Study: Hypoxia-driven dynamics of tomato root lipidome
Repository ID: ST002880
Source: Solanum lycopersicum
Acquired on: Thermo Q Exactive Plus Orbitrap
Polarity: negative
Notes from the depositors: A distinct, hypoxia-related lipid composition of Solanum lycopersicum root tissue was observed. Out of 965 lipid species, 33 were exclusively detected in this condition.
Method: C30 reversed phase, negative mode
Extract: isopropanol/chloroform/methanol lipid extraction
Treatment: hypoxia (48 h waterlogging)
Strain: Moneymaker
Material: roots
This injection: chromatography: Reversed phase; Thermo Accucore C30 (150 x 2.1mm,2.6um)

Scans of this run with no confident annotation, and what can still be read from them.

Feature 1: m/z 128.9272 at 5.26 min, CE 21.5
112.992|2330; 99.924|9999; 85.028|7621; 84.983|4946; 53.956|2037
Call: Reads as inorganic or metal-containing ion. The spectrum may be mixed.

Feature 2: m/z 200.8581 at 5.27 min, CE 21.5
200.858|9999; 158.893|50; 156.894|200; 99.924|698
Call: Reads as inorganic or metal-containing ion.

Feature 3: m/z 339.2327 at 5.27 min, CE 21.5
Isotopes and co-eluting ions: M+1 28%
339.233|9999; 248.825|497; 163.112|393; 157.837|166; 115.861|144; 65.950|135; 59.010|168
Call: Composition C23H31O2-; not identified further. This scan alone may not settle the call.

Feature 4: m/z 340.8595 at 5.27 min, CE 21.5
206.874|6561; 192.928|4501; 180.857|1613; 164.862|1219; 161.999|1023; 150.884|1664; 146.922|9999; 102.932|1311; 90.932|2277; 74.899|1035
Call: Reads as inorganic or metal-containing ion.

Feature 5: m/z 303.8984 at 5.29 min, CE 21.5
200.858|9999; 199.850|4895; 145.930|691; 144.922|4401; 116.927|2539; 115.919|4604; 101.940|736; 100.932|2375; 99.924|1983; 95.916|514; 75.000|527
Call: Reads as inorganic or metal-containing ion.

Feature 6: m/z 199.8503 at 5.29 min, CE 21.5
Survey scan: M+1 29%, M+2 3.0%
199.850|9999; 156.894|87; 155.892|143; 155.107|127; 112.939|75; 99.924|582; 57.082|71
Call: Reads as inorganic or metal-containing ion.

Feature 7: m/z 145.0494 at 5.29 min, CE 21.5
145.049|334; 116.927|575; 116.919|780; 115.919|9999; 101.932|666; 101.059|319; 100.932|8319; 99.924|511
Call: Reads as inorganic or metal-containing ion. The spectrum may be mixed.

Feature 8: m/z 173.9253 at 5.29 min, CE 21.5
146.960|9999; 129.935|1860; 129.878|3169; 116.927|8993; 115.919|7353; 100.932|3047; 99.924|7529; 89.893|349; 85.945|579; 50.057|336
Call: Reads as inorganic or metal-containing ion.

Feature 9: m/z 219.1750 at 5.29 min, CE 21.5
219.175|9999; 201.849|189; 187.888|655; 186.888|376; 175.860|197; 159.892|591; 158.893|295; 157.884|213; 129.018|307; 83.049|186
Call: Reads as inorganic or metal-containing ion. This scan alone may not settle the call. The spectrum may be mixed.

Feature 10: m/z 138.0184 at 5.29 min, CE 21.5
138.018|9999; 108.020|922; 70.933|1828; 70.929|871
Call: Reads as inorganic or metal-containing ion. This scan alone may not settle the call.

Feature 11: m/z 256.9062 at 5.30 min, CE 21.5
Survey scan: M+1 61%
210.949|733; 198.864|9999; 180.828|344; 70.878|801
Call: Reads as inorganic or metal-containing ion. This scan alone may not settle the call.

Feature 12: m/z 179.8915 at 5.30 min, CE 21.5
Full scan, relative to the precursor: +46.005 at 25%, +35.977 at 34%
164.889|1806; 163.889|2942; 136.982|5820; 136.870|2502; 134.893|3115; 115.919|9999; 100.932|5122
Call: Reads as inorganic or metal-containing ion.

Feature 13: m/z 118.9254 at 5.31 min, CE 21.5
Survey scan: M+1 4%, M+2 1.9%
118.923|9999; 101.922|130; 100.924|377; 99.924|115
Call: Reads as inorganic or metal-containing ion.

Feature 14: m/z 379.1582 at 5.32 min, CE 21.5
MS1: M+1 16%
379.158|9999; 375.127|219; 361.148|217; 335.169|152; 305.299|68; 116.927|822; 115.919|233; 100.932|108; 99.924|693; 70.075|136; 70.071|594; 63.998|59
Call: Neutral losses: H2O to 361.148, CO2 to 335.169. No confident formula. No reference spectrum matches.

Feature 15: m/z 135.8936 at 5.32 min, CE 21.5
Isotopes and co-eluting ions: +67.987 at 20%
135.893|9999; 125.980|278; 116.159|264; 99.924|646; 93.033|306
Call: Reads as inorganic or metal-containing ion. This scan alone may not settle the call.

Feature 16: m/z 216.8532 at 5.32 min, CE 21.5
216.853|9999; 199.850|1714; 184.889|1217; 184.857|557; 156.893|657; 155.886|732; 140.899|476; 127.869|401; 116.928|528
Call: Reads as inorganic or metal-containing ion.

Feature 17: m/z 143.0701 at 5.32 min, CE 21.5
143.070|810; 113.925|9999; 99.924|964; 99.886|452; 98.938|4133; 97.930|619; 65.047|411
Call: Reads as inorganic or metal-containing ion. The spectrum may be mixed.

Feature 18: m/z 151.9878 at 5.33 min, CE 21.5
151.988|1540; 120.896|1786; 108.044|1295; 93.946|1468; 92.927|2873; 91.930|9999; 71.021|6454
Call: Reads as inorganic or metal-containing ion. This scan alone may not settle the call.

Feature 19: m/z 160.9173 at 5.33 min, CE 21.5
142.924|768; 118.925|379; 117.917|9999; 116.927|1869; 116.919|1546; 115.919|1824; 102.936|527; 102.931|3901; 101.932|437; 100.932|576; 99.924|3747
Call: Reads as inorganic or metal-containing ion. The spectrum may be mixed.
